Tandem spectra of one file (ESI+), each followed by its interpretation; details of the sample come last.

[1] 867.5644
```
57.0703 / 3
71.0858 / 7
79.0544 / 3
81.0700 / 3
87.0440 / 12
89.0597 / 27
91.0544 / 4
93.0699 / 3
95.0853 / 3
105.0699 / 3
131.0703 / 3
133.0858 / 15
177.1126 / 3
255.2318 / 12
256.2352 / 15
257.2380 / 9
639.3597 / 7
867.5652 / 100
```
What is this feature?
[M+Na]+ of C42H84O16; a weak lead is CCCCCCCCCCCCCC(=O)OCCOCCOCCOCCOCCOCCOCCOCCOCCOCCOCCOCCOCCOCCO or something close to it. Another ion of the same compound would help confirm this. Confidence 0.55. RT 429 s.
Peak assignments: 867.5652 C42H84NaO16+ (precursor) | 639.3597 C28H56NaO14+ | 255.2318 C16H31O2+ | 177.1126 C8H17O4+ | 131.0703 C6H11O3+ | 105.0699 C8H9+ | 95.0853 C7H11+ | 93.0699 C7H9+ | 91.0544 C7H7+ | 89.0597 C4H9O2+ | 87.0440 C4H7O2+ | 81.0700 C6H9+ | 79.0544 C6H7+ | 71.0858 C5H11+ | 57.0703 C4H9+

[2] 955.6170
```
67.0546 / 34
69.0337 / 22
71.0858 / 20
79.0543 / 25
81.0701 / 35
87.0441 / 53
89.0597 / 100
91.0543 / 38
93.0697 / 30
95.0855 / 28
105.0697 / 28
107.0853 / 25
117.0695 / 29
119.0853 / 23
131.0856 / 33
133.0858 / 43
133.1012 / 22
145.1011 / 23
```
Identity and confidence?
[M+Na]+ of C46H92O18; a weak lead is CCCCCCCCCCCCCC(=O)OCCOCCOCCOCCOCCOCCOCCOCCOCCOCCOCCOCCOCCOCCOCCOCCO or something close to it. Likely class: Fatty Acyls. Another ion of the same compound would help confirm this. Confidence 0.70. RT 430 s.
Peak assignments: 145.1011 C11H13+ | 131.0856 C10H11+ | 119.0853 C9H11+ | 117.0695 C9H9+ | 107.0853 C8H11+ | 105.0697 C8H9+ | 95.0855 C7H11+ | 93.0697 C7H9+ | 91.0543 C7H7+ | 89.0597 C4H9O2+ | 87.0441 C4H7O2+ | 81.0701 C6H9+ | 79.0543 C6H7+ | 71.0858 C5H11+ | 69.0337 C4H5O+ | 67.0546 C5H7+

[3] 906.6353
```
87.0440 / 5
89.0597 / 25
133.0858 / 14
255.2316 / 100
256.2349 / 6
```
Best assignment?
Likely CCCCCCCCCCCCCC(=O)OCCOCCOCCOCCOCCOCCOCCOCCOCCOCCOCCOCCOCCOCCOCCO or a close isomer (C44H88O17, [M+NH4]+). Likely class: Fatty Acyls. Confidence 0.77. RT 430 s.
Peak assignments: 255.2316 C16H31O2+ | 89.0597 C4H9O2+ | 87.0440 C4H7O2+
Candidates for C44H88O17 [M+NH4]+, with the chance of each: CCCCCCCCCCCCCC(=O)OCCOCCOCCOCCOCCOCCOCCOCCOCCOCCOCCOCCOCCOCCOCCO (77%) | something else (23%)

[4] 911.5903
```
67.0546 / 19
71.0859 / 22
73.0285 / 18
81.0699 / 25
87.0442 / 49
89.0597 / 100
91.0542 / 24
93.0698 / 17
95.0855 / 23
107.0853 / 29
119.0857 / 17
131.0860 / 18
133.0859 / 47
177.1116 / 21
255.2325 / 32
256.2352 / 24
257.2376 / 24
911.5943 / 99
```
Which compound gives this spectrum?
Likely CCCCCCCCCCCCCC(=O)OCCOCCOCCOCCOCCOCCOCCOCCOCCOCCOCCOCCOCCOCCOCCO or a close isomer (C44H88O17, [M+Na]+). Likely class: Fatty Acyls. Another ion of the same compound would help confirm this. Confidence 0.73. RT 430 s.
Peak assignments: 911.5943 C44H88NaO17+ (precursor) | 255.2325 C16H31O2+ | 177.1116 C8H17O4+ | 131.0860 C10H11+ | 119.0857 C9H11+ | 107.0853 C8H11+ | 95.0855 C7H11+ | 93.0698 C7H9+ | 91.0542 C7H7+ | 89.0597 C4H9O2+ | 87.0442 C4H7O2+ | 81.0699 C6H9+ | 73.0285 C3H5O2+ | 71.0859 C5H11+ | 67.0546 C5H7+

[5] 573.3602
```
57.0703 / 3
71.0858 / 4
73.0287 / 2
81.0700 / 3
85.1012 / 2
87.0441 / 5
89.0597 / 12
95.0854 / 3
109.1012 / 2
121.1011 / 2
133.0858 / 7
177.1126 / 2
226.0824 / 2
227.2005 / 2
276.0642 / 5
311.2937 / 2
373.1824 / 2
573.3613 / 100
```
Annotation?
C28H54NaO10+; most likely C28H54O10 as [M+Na]+. No structure assigned. A better scan would help confirm this. Confidence 0.78. RT 431 s.
Peak assignments: 573.3613 C28H54NaO10+ (precursor) | 373.1824 C16H30NaO8+ | 311.2937 C20H39O2+ | 227.2005 C14H27O2+ | 177.1126 C8H17O4+ | 121.1011 C9H13+ | 109.1012 C8H13+ | 95.0854 C7H11+ | 89.0597 C4H9O2+ | 87.0441 C4H7O2+ | 85.1012 C6H13+ | 81.0700 C6H9+ | 73.0287 C3H5O2+ | 71.0858 C5H11+ | 57.0703 C4H9+

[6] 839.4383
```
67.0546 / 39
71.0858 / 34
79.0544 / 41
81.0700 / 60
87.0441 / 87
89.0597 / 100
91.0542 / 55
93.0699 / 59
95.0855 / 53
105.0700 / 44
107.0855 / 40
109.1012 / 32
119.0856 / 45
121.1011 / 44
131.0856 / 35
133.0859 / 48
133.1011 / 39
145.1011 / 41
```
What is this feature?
Small ions: 145.1011 C11H13+, 131.0856 C10H11+, 121.1011 C9H13+, 119.0856 C9H11+, 109.1012 C8H13+, 107.0855 C8H11+, 105.0700 C8H9+, 95.0855 C7H11+, 93.0699 C7H9+, 91.0542 C7H7+, 89.0597 C4H9O2+, 87.0441 C4H7O2+, 81.0700 C6H9+, 79.0544 C6H7+, 71.0858 C5H11+, 67.0546 C5H7+. RT 431 s.

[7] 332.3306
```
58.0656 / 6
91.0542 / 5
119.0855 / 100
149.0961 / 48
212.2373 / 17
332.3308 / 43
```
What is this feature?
Likely dodecyl-[(4-ethylphenyl)methyl]-dimethylazanium, CCCCCCCCCCCC[N+](C)(C)Cc1ccc(CC)cc1 or a close isomer (C23H42N, [M]+). Confidence 0.70. RT 431 s.
Peak assignments: 332.3308 C23H42N+ (precursor) | 212.2373 C14H30N+ loss of C9H12 | 119.0855 C9H11+ | 91.0542 C7H7+ | 58.0656 C3H8N+
Candidates for C23H42N [M]+, with the chance of each: dodecyl-[(4-ethylphenyl)methyl]-dimethylazanium, CCCCCCCCCCCC[N+](C)(C)Cc1ccc(CC)cc1 (70%) | something else (30%)

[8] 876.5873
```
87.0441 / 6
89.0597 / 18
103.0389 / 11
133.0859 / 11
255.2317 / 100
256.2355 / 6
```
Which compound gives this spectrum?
Small ions: 103.0389 C4H7O3+, 89.0597 C4H9O2+, 87.0441 C4H7O2+. RT 432 s.

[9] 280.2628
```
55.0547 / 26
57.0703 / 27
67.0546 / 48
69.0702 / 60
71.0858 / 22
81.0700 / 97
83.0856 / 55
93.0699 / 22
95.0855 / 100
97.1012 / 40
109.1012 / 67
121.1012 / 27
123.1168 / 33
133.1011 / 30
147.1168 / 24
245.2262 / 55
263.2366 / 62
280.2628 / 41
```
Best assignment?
Tentatively the lipid FA 18:2 amide (C18H33NO, [M+H]+). Confidence 0.66. RT 432 s.
Peak assignments: 280.2628 C18H34NO+ (precursor) | 263.2366 C18H31O+ loss of NH3 | 245.2262 C18H29+ loss of H2O + NH3 | 147.1168 C11H15+ loss of C7H19NO | 123.1168 C9H15+ loss of C9H19NO | 121.1012 C9H13+ loss of C9H21NO | 109.1012 C8H13+ loss of C10H21NO | 97.1012 C7H13+ loss of C11H21NO | 95.0855 C7H11+ loss of C11H23NO | 93.0699 C7H9+ loss of C11H25NO | 83.0856 C6H11+ loss of C12H23NO | 81.0700 C6H9+ loss of C12H25NO | 71.0858 C5H11+ | 69.0702 C5H9+ | 67.0546 C5H7+ | 57.0703 C4H9+ | 55.0547 C4H7+

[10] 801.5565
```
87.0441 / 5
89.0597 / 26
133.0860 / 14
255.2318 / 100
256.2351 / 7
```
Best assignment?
Likely CCCCCCCCCCCCCC(=O)OCCOCCOCCOCCOCCOCCOCCOCCOCCOCCOCCOCCOCCO or a close isomer (C40H80O15, [M+H]+). Confidence 0.75. RT 432 s.
Peak assignments: 255.2318 C16H31O2+ | 89.0597 C4H9O2+ | 87.0441 C4H7O2+
Candidates for C40H80O15 [M+H]+, with the chance of each: CCCCCCCCCCCCCC(=O)OCCOCCOCCOCCOCCOCCOCCOCCOCCOCCOCCOCCOCCO (75%) | something else (25%)

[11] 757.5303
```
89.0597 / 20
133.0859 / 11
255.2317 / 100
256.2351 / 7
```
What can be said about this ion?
Likely CCCCCCCCCCCCCC(=O)OCCOCCOCCOCCOCCOCCOCCOCCOCCOCCOCCOCCO or a close isomer (C38H76O14, [M+H]+). Confidence 0.73. RT 433 s.
Peak assignments: 255.2317 C16H31O2+ | 89.0597 C4H9O2+
Candidates for C38H76O14 [M+H]+, with the chance of each: CCCCCCCCCCCCCC(=O)OCCOCCOCCOCCOCCOCCOCCOCCOCCOCCOCCOCCO (73%) | something else (27%)

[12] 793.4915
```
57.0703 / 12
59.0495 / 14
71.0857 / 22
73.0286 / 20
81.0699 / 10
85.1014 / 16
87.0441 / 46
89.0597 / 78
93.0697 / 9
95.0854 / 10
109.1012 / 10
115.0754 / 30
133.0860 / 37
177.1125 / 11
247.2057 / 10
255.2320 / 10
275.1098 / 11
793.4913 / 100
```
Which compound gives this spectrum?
C38H74NaO15+; most likely C38H74O15 as [M+Na]+. No structure assigned. Another ion of the same compound would help confirm this. Confidence 0.73. RT 433 s.
Peak assignments: 793.4913 C38H74NaO15+ (precursor) | 275.1098 C10H20NaO7+ | 255.2320 C16H31O2+ | 247.2057 C17H27O+ | 177.1125 C8H17O4+ | 115.0754 C6H11O2+ | 109.1012 C8H13+ | 95.0854 C7H11+ | 93.0697 C7H9+ | 89.0597 C4H9O2+ | 87.0441 C4H7O2+ | 85.1014 C6H13+ | 81.0699 C6H9+ | 73.0286 C3H5O2+ | 71.0857 C5H11+ | 59.0495 C3H7O+ | 57.0703 C4H9+

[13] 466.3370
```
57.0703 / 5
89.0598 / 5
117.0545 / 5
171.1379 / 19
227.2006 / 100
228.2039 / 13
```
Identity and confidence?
Candidate ion formulas, none certain: C23H48NO8+ (score 0.49, explains 85%); C27H48NO3S+ (score 0.09, explains 85%). Small ions: 117.0545 C5H9O3+, 57.0703 C4H9+. RT 434 s.

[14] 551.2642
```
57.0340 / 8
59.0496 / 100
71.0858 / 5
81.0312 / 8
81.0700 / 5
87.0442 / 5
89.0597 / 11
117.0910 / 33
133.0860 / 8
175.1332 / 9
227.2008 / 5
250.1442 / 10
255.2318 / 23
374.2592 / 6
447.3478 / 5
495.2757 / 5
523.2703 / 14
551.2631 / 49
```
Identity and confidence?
Neutral losses: CO to 523.2703. Small ions: 89.0597 C4H9O2+, 81.0700 C6H9+, 59.0496 C3H7O+, 57.0340 C3H5O+. RT 434 s.

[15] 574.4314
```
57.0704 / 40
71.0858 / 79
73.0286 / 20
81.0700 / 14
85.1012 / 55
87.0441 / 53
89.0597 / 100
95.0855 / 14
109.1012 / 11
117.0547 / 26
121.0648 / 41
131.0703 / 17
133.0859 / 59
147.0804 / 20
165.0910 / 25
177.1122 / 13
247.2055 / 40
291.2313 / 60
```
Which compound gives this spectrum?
C31H60NO8+; most likely C31H56O8 as [M+NH4]+. No structure assigned. Confidence 0.76. RT 435 s.
Peak assignments: 291.2313 C19H31O2+ | 247.2055 C17H27O+ | 165.0910 C10H13O2+ | 147.0804 C10H11O+ | 131.0703 C6H11O3+ | 121.0648 C8H9O+ | 117.0547 C5H9O3+ | 109.1012 C8H13+ | 95.0855 C7H11+ | 87.0441 C4H7O2+ | 85.1012 C6H13+ | 81.0700 C6H9+ | 73.0286 C3H5O2+ | 71.0858 C5H11+ | 57.0704 C4H9+
Candidates for C31H56O8 [M+NH4]+, with the chance of each: CCCCCCCCCc1ccc(OCCOCCOCCOCCOCCOCCOCCOCC)cc1 (11%) | CCCCCCCCCCCc1ccc(OCCOCCOCCOCCOCCOCCOCCO)cc1 (in silico) (5%) | something else (84%)

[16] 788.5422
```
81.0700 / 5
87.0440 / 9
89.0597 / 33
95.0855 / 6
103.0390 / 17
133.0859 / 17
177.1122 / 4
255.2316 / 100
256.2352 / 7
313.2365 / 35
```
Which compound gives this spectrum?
Tentatively the lipid PA 39:4;O2 (C42H75O10P, [M+NH4]+). Confidence 0.58. RT 435 s.
Peak assignments: 313.2365 C18H33O4+ | 255.2316 C16H31O2+ | 103.0390 C4H7O3+ | 95.0855 C7H11+ | 87.0440 C4H7O2+ | 81.0700 C6H9+

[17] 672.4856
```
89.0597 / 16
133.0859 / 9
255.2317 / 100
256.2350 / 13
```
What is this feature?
Tentative composition C33H70NO12+. Confidence 0.51. RT 436 s.
Peak assignments: 255.2317 C16H31O2+ | 89.0597 C4H9O2+

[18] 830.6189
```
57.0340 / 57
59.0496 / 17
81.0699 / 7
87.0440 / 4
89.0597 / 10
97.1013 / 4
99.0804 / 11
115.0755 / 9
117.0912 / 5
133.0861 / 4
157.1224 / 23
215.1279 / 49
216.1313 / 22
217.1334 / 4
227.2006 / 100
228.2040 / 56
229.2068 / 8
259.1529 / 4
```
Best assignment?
Small ions: 115.0755 C6H11O2+, 89.0597 C4H9O2+, 81.0699 C6H9+, 59.0496 C3H7O+, 57.0340 C3H5O+. RT 437 s.

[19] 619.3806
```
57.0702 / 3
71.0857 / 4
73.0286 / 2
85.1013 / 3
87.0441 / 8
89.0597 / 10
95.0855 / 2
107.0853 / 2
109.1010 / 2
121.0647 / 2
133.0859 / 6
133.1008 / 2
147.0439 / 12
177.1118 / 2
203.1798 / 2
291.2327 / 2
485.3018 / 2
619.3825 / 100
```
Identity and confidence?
Candidate ion formulas, none certain: C33H56NaO9+ (score 0.16, explains 100%); C35H55O9+ (score 0.09, explains 96%). Small ions: 109.1010 C8H13+, 107.0853 C8H11+, 95.0855 C7H11+, 89.0597 C4H9O2+, 87.0441 C4H7O2+, 85.1013 C6H13+, 73.0286 C3H5O2+, 71.0857 C5H11+, 57.0702 C4H9+. RT 437 s.

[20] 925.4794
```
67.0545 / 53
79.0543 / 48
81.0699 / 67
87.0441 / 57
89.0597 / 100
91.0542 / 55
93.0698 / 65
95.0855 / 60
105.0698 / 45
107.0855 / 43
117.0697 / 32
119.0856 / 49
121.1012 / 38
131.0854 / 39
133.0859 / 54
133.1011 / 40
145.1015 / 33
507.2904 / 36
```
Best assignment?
Small ions: 145.1015 C11H13+, 131.0854 C10H11+, 121.1012 C9H13+, 119.0856 C9H11+, 117.0697 C9H9+, 107.0855 C8H11+, 105.0698 C8H9+, 95.0855 C7H11+, 93.0698 C7H9+, 91.0542 C7H7+, 89.0597 C4H9O2+, 87.0441 C4H7O2+, 81.0699 C6H9+, 79.0543 C6H7+, 67.0545 C5H7+. RT 438 s.

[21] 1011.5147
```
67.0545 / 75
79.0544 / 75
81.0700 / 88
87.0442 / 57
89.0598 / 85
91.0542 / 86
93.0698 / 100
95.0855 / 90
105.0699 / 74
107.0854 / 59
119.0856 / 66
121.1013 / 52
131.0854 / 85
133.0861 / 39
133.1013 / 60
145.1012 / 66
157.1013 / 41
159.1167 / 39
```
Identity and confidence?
Tentative composition C49H80NaO20+. Another ion of the same compound would help confirm this. Confidence 0.75. RT 439 s.
Peak assignments: 159.1167 C12H15+ | 157.1013 C12H13+ | 145.1012 C11H13+ | 131.0854 C10H11+ | 121.1013 C9H13+ | 119.0856 C9H11+ | 107.0854 C8H11+ | 105.0699 C8H9+ | 95.0855 C7H11+ | 93.0698 C7H9+ | 91.0542 C7H7+ | 89.0598 C4H9O2+ | 87.0442 C4H7O2+ | 81.0700 C6H9+ | 79.0544 C6H7+ | 67.0545 C5H7+

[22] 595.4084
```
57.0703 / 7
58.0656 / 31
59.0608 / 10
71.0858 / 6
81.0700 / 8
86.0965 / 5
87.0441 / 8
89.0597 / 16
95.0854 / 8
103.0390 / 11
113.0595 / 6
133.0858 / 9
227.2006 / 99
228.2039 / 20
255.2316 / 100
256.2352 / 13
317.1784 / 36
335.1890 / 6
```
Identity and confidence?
Small ions: 103.0390 C4H7O3+, 95.0854 C7H11+, 89.0597 C4H9O2+, 87.0441 C4H7O2+, 86.0965 C5H12N+, 81.0700 C6H9+, 71.0858 C5H11+, 59.0608 C2H7N2+, 58.0656 C3H8N+, 57.0703 C4H9+. RT 439 s.

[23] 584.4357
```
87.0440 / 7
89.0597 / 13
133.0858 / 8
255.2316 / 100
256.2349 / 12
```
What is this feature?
Tentative composition C29H62NO10+. Confidence 0.66. RT 440 s.
Peak assignments: 255.2316 C16H31O2+ | 89.0597 C4H9O2+ | 87.0440 C4H7O2+

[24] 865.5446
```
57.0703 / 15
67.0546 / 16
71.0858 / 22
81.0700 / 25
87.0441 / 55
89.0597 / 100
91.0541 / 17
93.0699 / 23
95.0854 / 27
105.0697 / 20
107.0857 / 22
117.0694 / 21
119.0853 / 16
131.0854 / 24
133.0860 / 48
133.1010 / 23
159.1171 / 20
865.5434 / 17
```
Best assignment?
C42H82NaO16+; most likely C42H82O16 as [M+Na]+. No structure assigned. Another ion of the same compound would help confirm this. Confidence 0.84. RT 440 s.
Peak assignments: 865.5434 C42H82NaO16+ (precursor) | 159.1171 C12H15+ | 131.0854 C10H11+ | 119.0853 C9H11+ | 117.0694 C9H9+ | 107.0857 C8H11+ | 105.0697 C8H9+ | 95.0854 C7H11+ | 93.0699 C7H9+ | 91.0541 C7H7+ | 89.0597 C4H9O2+ | 87.0441 C4H7O2+ | 81.0700 C6H9+ | 71.0858 C5H11+ | 67.0546 C5H7+ | 57.0703 C4H9+

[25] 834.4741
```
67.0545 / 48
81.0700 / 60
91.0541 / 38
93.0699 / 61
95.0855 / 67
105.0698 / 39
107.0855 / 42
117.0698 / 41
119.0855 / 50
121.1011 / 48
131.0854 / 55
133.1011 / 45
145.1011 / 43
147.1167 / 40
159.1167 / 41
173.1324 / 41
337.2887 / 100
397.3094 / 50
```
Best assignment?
Small ions: 173.1324 C13H17+, 159.1167 C12H15+, 147.1167 C11H15+, 145.1011 C11H13+, 131.0854 C10H11+, 121.1011 C9H13+, 119.0855 C9H11+, 117.0698 C9H9+, 107.0855 C8H11+, 105.0698 C8H9+, 95.0855 C7H11+, 93.0699 C7H9+, 91.0541 C7H7+, 81.0700 C6H9+, 67.0545 C5H7+. RT 440 s.

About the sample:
Source: Homo sapiens
Mass spectrometer: Q Exactive
Study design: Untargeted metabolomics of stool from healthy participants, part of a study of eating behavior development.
Extract: ethanol-water (9:1)
Method: C18 RP-UHPLC, Q Exactive, positive mode
Material: stool
Clinical group: healthy
Project: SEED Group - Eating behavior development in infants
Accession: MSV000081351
